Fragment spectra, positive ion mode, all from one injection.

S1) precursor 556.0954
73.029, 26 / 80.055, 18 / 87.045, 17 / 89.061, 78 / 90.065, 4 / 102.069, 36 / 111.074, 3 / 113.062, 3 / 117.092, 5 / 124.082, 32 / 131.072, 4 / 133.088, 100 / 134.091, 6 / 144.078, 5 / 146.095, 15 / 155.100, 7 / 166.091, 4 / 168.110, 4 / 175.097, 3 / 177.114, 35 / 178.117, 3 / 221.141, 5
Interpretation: Fragments with one fitting formula: 117.092 C6H13O2+, 89.061 C4H9O2+, 87.045 C4H7O2+, 73.029 C3H5O2+. RT = 5.2 min

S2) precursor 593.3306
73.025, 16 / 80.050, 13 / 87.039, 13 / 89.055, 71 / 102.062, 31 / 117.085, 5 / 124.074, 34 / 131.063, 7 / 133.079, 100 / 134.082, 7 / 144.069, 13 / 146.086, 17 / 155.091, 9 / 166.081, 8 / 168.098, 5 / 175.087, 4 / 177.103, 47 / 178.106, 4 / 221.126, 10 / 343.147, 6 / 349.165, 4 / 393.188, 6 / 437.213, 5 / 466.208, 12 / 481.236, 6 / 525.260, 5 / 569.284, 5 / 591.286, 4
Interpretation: Ion formula C33H45N4O6+; adduct and structure open. A better scan would help confirm this. Some main peaks are unassigned, so the spectrum may be mixed. RT = 5.2 min

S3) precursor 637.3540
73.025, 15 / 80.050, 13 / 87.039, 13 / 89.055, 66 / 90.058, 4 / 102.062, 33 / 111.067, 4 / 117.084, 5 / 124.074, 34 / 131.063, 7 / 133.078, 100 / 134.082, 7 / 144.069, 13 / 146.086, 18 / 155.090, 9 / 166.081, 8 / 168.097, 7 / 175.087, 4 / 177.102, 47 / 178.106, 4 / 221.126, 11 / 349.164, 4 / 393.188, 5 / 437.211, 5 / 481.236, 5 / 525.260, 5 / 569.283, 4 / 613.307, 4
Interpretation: Ion formula probably C32H54NaO11+. This ion alone may not settle the call. Some main peaks are unassigned, so the spectrum may be mixed. RT = 5.2 min

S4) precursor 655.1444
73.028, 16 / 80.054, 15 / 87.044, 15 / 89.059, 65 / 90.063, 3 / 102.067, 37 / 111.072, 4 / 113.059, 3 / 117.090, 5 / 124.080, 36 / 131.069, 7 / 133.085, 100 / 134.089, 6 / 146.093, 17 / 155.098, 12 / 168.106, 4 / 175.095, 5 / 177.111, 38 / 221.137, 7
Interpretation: Fragments with one fitting formula: 89.059 C4H9O2+, 87.044 C4H7O2+, 73.028 C3H5O2+. RT = 5.3 min

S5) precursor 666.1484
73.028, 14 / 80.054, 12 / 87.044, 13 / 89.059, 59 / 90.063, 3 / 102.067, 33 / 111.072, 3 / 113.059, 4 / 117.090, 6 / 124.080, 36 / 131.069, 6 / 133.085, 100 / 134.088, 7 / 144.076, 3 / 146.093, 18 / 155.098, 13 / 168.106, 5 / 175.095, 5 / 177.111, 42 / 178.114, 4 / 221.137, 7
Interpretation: Fragments with one fitting formula: 89.059 C4H9O2+, 87.044 C4H7O2+, 73.028 C3H5O2+. RT = 5.3 min

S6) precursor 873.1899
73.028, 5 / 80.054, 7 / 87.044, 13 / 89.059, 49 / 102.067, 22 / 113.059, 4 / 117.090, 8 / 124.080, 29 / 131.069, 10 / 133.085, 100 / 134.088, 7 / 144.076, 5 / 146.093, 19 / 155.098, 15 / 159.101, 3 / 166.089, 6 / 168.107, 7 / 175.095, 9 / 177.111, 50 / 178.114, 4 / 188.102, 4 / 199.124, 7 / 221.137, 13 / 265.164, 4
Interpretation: Fragments with one fitting formula: 89.059 C4H9O2+, 87.044 C4H7O2+, 73.028 C3H5O2+. RT = 5.3 min

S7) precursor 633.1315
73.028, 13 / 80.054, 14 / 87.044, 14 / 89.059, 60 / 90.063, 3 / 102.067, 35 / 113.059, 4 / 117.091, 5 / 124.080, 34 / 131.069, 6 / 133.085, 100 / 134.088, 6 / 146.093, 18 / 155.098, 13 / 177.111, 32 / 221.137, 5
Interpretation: Fragments with one fitting formula: 89.059 C4H9O2+, 87.044 C4H7O2+, 73.028 C3H5O2+. RT = 5.3 min

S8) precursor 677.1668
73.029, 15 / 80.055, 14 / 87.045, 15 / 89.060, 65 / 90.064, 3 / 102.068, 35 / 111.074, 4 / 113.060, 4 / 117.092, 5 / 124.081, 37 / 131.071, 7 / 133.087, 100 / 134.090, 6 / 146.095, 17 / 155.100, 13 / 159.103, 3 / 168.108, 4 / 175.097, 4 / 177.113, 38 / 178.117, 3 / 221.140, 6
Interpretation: Fragments with one fitting formula: 117.092 C6H13O2+, 89.060 C4H9O2+, 87.045 C4H7O2+, 73.029 C3H5O2+. RT = 5.3 min

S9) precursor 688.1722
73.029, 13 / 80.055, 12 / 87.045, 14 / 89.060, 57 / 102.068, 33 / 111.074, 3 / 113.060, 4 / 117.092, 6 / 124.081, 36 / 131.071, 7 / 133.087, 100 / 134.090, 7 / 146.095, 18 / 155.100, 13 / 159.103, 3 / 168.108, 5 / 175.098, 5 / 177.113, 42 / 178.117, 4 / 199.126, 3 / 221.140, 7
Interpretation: Fragments with one fitting formula: 117.092 C6H13O2+, 89.060 C4H9O2+, 87.045 C4H7O2+, 73.029 C3H5O2+. RT = 5.3 min

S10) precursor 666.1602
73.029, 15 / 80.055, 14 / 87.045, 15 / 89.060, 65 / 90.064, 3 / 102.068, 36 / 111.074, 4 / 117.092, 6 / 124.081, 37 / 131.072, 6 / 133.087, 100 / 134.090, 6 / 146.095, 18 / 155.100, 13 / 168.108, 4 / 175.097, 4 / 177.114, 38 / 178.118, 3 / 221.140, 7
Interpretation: Fragments with one fitting formula: 117.092 C6H13O2+, 89.060 C4H9O2+, 87.045 C4H7O2+, 73.029 C3H5O2+. RT = 5.3 min

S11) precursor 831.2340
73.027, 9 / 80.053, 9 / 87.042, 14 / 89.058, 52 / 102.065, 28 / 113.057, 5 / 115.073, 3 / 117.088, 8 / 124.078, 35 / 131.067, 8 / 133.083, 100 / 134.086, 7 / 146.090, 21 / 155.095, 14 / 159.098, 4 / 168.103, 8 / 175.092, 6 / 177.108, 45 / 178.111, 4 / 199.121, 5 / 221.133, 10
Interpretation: Fragments with one fitting formula: 146.090 C5H12N3O2+, 89.058 C4H9O2+, 87.042 C4H7O2+, 73.027 C3H5O2+. RT = 5.4 min

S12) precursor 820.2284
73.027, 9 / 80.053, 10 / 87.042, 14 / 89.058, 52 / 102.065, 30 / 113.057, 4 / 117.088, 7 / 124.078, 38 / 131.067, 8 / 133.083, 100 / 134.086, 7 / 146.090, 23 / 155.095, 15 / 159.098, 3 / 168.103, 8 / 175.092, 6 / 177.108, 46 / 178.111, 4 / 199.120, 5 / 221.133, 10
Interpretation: Fragments with one fitting formula: 146.090 C5H12N3O2+, 89.058 C4H9O2+, 87.042 C4H7O2+, 73.027 C3H5O2+. RT = 5.4 min

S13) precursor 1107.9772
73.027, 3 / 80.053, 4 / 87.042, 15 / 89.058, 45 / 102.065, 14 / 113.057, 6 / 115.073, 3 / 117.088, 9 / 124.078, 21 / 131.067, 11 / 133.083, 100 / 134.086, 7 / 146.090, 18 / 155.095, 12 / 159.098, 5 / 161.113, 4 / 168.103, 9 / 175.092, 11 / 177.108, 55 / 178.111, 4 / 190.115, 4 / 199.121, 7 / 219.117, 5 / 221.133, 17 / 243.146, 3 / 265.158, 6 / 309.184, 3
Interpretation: Fragments with one fitting formula: 146.090 C5H12N3O2+, 89.058 C4H9O2+, 87.042 C4H7O2+. RT = 5.4 min

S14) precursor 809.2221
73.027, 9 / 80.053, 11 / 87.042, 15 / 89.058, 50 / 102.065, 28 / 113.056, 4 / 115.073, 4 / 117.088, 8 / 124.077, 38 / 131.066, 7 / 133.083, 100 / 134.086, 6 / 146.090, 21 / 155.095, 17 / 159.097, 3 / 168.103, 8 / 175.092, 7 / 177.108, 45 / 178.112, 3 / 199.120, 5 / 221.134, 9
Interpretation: Fragments with one fitting formula: 146.090 C5H12N3O2+, 89.058 C4H9O2+, 73.027 C3H5O2+. RT = 5.4 min

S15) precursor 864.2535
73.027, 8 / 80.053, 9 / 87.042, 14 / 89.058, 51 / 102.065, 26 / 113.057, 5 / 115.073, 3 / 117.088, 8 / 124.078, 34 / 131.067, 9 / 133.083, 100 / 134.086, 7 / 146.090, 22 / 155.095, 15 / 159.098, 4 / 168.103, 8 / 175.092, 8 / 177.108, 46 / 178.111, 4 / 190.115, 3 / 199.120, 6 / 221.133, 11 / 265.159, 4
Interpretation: Fragments with one fitting formula: 146.090 C5H12N3O2+, 89.058 C4H9O2+, 87.042 C4H7O2+, 73.027 C3H5O2+. RT = 5.4 min

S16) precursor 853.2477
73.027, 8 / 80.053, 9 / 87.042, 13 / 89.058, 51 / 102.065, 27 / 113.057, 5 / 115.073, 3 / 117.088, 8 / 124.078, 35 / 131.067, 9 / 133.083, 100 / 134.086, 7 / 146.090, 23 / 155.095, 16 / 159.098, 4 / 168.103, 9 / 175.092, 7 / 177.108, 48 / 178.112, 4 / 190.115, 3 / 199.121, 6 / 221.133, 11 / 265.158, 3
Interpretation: Fragments with one fitting formula: 146.090 C5H12N3O2+, 89.058 C4H9O2+, 87.042 C4H7O2+, 73.027 C3H5O2+. RT = 5.4 min

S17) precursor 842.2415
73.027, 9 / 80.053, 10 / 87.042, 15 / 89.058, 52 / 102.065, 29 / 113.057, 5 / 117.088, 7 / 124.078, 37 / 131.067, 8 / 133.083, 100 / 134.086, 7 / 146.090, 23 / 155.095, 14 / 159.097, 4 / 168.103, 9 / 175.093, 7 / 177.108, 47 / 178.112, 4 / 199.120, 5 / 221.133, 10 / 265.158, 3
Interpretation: Fragments with one fitting formula: 146.090 C5H12N3O2+, 89.058 C4H9O2+, 87.042 C4H7O2+, 73.027 C3H5O2+. RT = 5.5 min

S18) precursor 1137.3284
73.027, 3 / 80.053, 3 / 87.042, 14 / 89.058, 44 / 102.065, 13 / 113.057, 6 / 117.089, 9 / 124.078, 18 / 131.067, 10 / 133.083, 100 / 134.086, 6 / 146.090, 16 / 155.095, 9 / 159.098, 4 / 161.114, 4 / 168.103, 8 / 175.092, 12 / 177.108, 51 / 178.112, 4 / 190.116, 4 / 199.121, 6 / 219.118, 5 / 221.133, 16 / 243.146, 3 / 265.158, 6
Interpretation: Fragments with one fitting formula: 146.090 C5H12N3O2+, 89.058 C4H9O2+, 87.042 C4H7O2+. RT = 5.5 min

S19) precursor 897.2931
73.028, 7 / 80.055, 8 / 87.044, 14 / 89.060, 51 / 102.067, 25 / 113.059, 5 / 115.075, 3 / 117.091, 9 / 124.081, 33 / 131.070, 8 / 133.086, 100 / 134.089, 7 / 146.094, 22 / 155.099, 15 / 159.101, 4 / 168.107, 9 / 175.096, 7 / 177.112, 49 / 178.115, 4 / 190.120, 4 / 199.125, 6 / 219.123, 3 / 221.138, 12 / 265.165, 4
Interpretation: Fragments with one fitting formula: 89.060 C4H9O2+, 87.044 C4H7O2+, 73.028 C3H5O2+. RT = 5.5 min

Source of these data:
Sample origin: Homo sapiens
Mass spectrometer: maXis
Study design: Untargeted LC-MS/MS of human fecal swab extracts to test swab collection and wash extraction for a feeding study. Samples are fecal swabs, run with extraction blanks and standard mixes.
Sample: method: C18 RP-UHPLC, positive ESI, Bruker maXis Impact HD; extract: 90% ethanol, resuspended in 50% methanol; material: feces (swab extract)
Title: feeding study
